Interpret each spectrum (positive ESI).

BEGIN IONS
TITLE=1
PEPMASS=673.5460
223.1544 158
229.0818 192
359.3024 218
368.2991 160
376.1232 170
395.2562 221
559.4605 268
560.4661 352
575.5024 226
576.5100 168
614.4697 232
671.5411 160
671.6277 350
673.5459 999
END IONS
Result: Best ion formula, uncertain: C39H74N2NaO5+. Another ion of the same compound would help confirm this. Retention 626 s.

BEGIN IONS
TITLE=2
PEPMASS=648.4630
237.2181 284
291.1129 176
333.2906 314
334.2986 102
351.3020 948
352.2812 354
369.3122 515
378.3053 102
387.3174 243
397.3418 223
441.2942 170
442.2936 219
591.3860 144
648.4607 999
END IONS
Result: Best ion formula, uncertain: C42H64O3P+. The selected precursor is its M+1 isotope peak. Retention 656 s.

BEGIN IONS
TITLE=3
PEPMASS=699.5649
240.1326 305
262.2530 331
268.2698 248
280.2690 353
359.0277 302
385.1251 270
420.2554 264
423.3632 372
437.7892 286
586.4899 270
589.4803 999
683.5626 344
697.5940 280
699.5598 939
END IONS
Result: Best ion formula, uncertain: C41H76N2NaO5+. Another ion of the same compound would help confirm this. Retention 716 s.

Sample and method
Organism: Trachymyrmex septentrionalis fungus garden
Acquired on: maXis
Method: C18 reversed phase, ESI, maXis Q-TOF
Material: fungus garden
Extract: dichloromethane/methanol
Data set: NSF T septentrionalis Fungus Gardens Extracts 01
